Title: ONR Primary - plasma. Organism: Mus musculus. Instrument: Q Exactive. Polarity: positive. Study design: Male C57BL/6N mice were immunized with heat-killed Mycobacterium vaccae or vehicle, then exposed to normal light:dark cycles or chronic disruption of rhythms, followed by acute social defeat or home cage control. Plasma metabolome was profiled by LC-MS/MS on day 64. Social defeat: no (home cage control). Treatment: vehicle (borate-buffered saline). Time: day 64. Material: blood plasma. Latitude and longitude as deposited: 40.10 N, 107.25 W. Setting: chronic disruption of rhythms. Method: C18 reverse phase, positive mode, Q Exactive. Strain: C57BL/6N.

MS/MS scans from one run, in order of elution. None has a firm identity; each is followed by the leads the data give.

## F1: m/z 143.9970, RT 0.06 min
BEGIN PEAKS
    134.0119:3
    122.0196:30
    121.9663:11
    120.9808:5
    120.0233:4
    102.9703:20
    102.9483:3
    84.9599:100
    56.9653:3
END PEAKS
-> Reads as inorganic or metal-containing ion.

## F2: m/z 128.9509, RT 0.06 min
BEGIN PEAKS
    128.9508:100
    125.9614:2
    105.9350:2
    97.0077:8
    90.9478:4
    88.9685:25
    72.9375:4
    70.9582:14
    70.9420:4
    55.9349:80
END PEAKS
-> Reads as inorganic or metal-containing ion.

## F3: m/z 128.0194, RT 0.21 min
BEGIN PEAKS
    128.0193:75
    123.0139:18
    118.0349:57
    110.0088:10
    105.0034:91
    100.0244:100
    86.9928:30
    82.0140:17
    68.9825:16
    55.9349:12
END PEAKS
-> Reads as magnesium adduct ion (MgC3H6NO3+).

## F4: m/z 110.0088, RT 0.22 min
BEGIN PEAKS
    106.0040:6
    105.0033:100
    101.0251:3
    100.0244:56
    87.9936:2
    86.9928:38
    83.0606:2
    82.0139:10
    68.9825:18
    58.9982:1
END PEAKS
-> Reads as magnesium adduct ion (MgC3H4NO2+).

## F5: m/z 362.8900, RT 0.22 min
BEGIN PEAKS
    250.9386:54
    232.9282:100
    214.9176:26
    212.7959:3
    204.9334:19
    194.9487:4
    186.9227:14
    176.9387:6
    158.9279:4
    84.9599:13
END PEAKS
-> Reads as inorganic or metal-containing ion.

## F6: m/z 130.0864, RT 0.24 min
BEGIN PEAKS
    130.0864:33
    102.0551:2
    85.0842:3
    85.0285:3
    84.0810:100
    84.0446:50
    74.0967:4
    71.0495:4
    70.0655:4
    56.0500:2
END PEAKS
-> Tentatively Pipecolic acid, O=C(O)C1CCCCN1 (C6H11NO2, [M+H]+).
Peak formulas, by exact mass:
  70.0655: C4H8N+ loss of C2H4O2
  84.0446: C4H6NO+ loss of C2H6O
  84.0810: C5H10N+ loss of CH2O2
  130.0864: C6H12NO2+ (precursor)
Structure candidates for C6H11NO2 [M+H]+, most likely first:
  Pipecolic acid, O=C(O)C1CCCCN1 0.70
  something else 0.30

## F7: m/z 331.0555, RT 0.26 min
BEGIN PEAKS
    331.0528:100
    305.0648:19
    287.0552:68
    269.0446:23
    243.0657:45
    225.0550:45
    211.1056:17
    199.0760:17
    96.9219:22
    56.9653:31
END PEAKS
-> Reads as calcium adduct ion (CaC9H18NO8Na+).

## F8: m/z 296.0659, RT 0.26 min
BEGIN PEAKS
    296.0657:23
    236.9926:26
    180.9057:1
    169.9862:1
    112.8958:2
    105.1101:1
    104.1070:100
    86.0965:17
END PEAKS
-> Likely Glycero-3-phosphocholine, C[N+](C)(C)CCOP(=O)([O-])OCC(O)CO (C8H20NO6P, [M+K]+).
Peak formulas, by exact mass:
  86.0965: C5H12N+
  104.1070: C5H14NO+ choline
  236.9926: C5H11KO6P+ (*CCOP(=O)([O-])OCC(O)CO)
  296.0657: C8H20KNO6P+ (precursor)
Structure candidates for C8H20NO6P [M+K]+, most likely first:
  Glycero-3-phosphocholine, C[N+](C)(C)CCOP(=O)([O-])OCC(O)CO 0.78
  something else 0.22

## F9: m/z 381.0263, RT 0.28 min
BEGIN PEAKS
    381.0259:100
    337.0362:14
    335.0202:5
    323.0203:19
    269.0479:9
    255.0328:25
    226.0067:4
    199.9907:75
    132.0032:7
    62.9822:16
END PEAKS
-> Tentative composition C14H10ClF4N2O4+.
Peak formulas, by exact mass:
  226.0067: C10H6ClFNO2+
  255.0328: C11H9ClFN2O2+
  323.0203: C12H8ClF4N2O2+ loss of C2H2O2
  335.0202: C13H8ClF4N2O2+ loss of CH2O2
  337.0362: C13H10ClF4N2O2+ loss of CO2
  381.0259: C14H10ClF4N2O4+ (precursor)
Structure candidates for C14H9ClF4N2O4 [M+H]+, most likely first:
  flufenpyr, Cc1c(C(F)(F)F)cnn(-c2cc(OCC(=O)O)c(Cl)cc2F)c1=O 0.23
  something else 0.77

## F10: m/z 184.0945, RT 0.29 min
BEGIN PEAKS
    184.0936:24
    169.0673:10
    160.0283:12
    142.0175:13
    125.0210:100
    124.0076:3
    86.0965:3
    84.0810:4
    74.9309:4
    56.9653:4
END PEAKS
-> Tentatively Carnitine, C[N+](C)(C)CC(O)CC(=O)O (C7H15NO3, [M+Na]+). A better scan would help confirm this.
Peak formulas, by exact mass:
  125.0210: C4H6NaO3+ loss of C3H9N
  184.0936: C7H15NNaO3+ (precursor)
Structure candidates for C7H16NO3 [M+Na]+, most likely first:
  Carnitine, C[N+](C)(C)CC(O)CC(=O)O 0.59
  something else 0.41

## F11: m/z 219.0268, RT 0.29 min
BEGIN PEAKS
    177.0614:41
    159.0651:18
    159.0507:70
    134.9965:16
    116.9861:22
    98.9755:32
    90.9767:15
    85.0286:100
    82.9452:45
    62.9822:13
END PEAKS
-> Fragments with one fitting formula: 85.0286 C4H5O2+.

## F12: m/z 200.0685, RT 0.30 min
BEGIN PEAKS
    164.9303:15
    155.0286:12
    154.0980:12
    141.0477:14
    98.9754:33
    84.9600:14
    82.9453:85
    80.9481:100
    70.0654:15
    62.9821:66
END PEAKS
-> Ion formula C7H15KNO3+; adduct and structure open. Another ion of the same compound would help confirm this.

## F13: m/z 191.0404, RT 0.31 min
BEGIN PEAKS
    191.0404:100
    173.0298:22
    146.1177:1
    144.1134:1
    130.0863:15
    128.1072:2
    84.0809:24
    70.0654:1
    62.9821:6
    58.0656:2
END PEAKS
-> Neutral losses: H2O to 173.0298.

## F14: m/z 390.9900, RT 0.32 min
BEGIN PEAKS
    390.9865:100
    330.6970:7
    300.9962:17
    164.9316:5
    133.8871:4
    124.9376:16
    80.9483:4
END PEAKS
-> Reads as inorganic or metal-containing ion.

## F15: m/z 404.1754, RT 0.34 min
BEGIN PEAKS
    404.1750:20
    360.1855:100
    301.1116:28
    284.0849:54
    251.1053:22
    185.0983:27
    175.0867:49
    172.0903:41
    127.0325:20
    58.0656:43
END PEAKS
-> Neutral losses: CO2 to 360.1855. Fragments with one fitting formula: 58.0656 C3H8N+.
